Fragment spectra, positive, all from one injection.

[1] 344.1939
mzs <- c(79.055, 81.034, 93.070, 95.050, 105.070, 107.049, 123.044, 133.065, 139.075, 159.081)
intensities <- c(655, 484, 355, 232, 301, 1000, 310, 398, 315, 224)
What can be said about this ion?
Composition C21H27O4+; not identified further. What was isolated is the M+1 isotope of that ion. Confidence 0.94. Observed at 342 s.

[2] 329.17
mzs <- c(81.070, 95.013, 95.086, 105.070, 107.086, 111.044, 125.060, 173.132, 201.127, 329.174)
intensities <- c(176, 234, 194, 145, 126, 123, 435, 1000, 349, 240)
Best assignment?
Small ions: 125.060 C7H9O2+, 111.044 C6H7O2+, 107.086 C8H11+, 105.070 C8H9+, 95.086 C7H11+, 95.013 C5H3O2+, 81.070 C6H9+. Observed at 344 s.

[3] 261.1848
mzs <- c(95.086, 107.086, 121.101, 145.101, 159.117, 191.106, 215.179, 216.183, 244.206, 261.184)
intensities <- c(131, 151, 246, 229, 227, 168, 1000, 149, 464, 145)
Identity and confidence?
Small ions: 107.086 C8H11+, 95.086 C7H11+. Observed at 346 s.

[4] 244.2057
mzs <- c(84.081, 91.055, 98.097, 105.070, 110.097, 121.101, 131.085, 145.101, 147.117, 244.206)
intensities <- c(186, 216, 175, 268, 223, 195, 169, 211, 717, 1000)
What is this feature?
Small ions: 110.097 C7H12N+, 105.070 C8H9+, 98.097 C6H12N+, 91.055 C7H7+, 84.081 C5H10N+. Often a marker: 91.055 (benzyl or tropylium), 84.081 (lysine or pipecolate immonium); isomers are possible. Observed at 347 s.

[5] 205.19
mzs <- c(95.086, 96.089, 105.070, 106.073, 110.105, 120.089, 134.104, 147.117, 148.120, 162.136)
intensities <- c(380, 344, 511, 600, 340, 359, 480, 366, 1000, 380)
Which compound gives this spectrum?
No confident match or formula. Observed at 348 s.

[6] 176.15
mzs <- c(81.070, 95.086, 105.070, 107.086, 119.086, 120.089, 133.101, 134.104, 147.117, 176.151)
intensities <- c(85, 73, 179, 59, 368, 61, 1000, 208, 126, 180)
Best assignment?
Not annotated. Observed at 349 s.

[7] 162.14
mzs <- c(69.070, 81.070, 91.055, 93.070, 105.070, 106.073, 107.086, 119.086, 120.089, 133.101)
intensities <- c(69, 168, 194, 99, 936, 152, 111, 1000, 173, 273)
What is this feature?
Small ions: 119.086 C9H11+, 107.086 C8H11+, 105.070 C8H9+, 93.070 C7H9+, 91.055 C7H7+. Often a marker: 91.055 (benzyl or tropylium); isomers are possible. Observed at 349 s.

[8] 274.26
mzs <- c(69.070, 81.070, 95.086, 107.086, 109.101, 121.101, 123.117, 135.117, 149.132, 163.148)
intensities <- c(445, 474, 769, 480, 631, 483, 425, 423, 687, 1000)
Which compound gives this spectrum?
Ion formula probably C20H33+. What was isolated is the M+1 isotope of that ion. Confidence 0.81. Observed at 355 s.

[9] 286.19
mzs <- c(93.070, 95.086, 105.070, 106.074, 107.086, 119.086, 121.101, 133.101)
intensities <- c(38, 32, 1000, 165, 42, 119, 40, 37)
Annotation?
Small ions: 119.086 C9H11+, 105.070 C8H9+. Observed at 358 s.

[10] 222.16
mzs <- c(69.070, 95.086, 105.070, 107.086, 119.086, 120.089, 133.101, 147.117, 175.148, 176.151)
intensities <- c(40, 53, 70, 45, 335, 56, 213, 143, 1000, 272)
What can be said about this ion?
Small ions: 119.086 C9H11+, 105.070 C8H9+, 95.086 C7H11+. Observed at 360 s.

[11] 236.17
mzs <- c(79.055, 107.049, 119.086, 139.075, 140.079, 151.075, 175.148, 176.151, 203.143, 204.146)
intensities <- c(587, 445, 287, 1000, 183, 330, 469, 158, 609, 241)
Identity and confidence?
Unknown. Observed at 361 s.

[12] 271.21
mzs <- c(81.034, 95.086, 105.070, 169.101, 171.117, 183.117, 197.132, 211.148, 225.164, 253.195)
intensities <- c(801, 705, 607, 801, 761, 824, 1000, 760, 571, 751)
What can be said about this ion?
Small ions: 95.086 C7H11+. Observed at 362 s.

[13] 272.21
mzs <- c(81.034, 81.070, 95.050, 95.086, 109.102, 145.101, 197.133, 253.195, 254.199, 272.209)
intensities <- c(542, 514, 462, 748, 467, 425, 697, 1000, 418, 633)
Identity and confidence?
Ion formula probably C19H27O+. What was isolated is the M+1 isotope of that ion. Confidence 0.63. Observed at 364 s.

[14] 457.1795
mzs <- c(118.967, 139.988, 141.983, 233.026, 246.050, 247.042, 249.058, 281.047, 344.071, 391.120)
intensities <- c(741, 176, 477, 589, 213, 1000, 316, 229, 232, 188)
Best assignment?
Not annotated. Observed at 365 s.

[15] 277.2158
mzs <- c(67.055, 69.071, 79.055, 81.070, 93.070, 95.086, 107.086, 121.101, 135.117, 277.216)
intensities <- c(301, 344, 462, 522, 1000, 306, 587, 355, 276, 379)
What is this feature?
Small ions: 107.086 C8H11+, 95.086 C7H11+, 93.070 C7H9+. Observed at 365 s.

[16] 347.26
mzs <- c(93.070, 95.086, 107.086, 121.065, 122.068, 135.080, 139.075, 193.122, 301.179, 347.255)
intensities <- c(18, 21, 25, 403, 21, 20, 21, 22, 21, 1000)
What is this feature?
Small ions: 121.065 C8H9O+, 107.086 C8H11+, 95.086 C7H11+. Observed at 366 s.

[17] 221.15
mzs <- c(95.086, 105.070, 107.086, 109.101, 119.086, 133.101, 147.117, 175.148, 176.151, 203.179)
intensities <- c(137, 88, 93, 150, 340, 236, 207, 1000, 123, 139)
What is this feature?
Small ions: 109.101 C8H13+, 95.086 C7H11+. Observed at 367 s.

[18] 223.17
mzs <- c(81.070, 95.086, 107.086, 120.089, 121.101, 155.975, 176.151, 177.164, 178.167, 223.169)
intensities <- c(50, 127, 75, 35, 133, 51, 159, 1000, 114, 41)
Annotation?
Small ions: 107.086 C8H11+, 95.086 C7H11+, 81.070 C6H9+. Observed at 367 s.

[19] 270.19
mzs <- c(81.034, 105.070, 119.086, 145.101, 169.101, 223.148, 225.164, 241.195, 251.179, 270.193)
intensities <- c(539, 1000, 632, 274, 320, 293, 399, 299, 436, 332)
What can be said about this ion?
Small ions: 81.034 C5H5O+. Observed at 368 s.

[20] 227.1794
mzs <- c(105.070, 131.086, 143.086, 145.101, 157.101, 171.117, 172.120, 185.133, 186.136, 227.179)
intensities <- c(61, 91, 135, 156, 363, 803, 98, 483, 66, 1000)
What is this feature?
Small ions: 171.117 C13H15+, 157.101 C12H13+, 143.086 C11H11+, 105.070 C8H9+. Observed at 368 s.

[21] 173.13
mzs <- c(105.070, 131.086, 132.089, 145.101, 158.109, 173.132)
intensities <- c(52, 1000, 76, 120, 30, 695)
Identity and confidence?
Not annotated. Observed at 369 s.

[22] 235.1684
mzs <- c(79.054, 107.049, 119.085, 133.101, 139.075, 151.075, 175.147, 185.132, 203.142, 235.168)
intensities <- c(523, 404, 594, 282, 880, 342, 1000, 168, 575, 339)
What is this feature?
Small ions: 119.085 C9H11+, 107.049 C7H7O+, 79.054 C6H7+. Observed at 369 s.

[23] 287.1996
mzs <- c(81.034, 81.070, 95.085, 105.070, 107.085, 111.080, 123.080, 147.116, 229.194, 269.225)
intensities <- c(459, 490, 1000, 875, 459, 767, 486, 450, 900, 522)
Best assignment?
Small ions: 123.080 C8H11O+, 111.080 C7H11O+, 107.085 C8H11+, 105.070 C8H9+, 95.085 C7H11+, 81.070 C6H9+, 81.034 C5H5O+. Observed at 370 s.

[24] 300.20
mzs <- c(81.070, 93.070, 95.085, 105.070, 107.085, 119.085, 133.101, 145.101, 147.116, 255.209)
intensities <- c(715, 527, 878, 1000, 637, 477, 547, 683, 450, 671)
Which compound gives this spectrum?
Small ions: 107.085 C8H11+, 95.085 C7H11+, 93.070 C7H9+, 81.070 C6H9+. Observed at 370 s.

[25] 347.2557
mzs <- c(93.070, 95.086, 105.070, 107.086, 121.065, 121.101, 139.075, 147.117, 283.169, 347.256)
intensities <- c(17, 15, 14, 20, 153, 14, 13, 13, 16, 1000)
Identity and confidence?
Small ions: 121.065 C8H9O+, 107.086 C8H11+, 105.070 C8H9+, 95.086 C7H11+, 93.070 C7H9+. Observed at 377 s.

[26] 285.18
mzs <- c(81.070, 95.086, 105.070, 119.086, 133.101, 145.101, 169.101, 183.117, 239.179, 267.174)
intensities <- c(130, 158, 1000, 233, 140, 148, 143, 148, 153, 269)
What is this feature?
Small ions: 119.086 C9H11+, 105.070 C8H9+, 95.086 C7H11+, 81.070 C6H9+. Observed at 378 s.

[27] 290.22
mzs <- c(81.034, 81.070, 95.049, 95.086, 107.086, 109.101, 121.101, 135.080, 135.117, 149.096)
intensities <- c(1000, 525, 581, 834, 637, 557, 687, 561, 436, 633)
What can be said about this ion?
Ion formula probably C19H29O2+. What was isolated is the M+1 isotope of that ion. Confidence 0.72. Observed at 378 s.

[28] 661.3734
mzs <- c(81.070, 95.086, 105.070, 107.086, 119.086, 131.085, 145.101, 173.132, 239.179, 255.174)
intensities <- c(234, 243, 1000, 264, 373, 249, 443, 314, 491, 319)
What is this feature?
Small ions: 173.132 C13H17+, 119.086 C9H11+, 107.086 C8H11+, 105.070 C8H9+, 95.086 C7H11+, 81.070 C6H9+. Observed at 382 s.

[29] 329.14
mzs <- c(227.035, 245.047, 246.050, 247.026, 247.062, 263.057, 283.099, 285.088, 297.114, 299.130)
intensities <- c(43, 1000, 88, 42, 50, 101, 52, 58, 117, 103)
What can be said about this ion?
Not annotated. Observed at 383 s.

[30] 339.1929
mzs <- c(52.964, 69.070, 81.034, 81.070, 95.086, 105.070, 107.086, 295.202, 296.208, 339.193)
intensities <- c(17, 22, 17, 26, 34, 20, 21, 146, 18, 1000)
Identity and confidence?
Small ions: 107.086 C8H11+, 105.070 C8H9+, 95.086 C7H11+, 81.070 C6H9+, 81.034 C5H5O+, 69.070 C5H9+. Observed at 383 s.

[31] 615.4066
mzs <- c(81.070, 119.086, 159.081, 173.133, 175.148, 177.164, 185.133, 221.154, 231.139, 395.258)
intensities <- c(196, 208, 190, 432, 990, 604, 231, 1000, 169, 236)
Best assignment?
Small ions: 173.133 C13H17+, 119.086 C9H11+, 81.070 C6H9+. Observed at 384 s.

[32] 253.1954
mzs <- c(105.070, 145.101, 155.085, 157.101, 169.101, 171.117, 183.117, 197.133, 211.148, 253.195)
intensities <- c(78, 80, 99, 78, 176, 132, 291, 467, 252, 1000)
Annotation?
Small ions: 171.117 C13H15+, 169.101 C13H13+, 157.101 C12H13+, 155.085 C12H11+, 105.070 C8H9+. Observed at 384 s.

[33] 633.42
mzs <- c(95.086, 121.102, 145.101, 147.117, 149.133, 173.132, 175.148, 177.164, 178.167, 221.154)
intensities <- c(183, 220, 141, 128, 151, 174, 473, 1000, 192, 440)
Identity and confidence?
Small ions: 173.132 C13H17+, 149.133 C11H17+, 95.086 C7H11+. Observed at 385 s.

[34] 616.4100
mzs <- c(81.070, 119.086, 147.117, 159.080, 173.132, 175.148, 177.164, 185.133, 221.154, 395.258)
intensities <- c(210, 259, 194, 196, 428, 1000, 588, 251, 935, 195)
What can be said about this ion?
Small ions: 173.132 C13H17+, 119.086 C9H11+, 81.070 C6H9+. Observed at 385 s.

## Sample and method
Organism or sample type: Euphorbiaceae
MS platform: Q-Exactive Plus
Preparation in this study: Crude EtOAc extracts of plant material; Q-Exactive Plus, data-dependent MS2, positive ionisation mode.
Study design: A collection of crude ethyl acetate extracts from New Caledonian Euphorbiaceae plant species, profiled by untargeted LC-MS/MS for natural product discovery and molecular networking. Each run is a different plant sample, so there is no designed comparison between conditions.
This injection: setting: New Caledonia; extract: ethyl acetate; material: plant crude extract; method: Q-Exactive Plus, ddMS2, positive mode
Title: New Caledonian Euphorbiaceae part1
Repository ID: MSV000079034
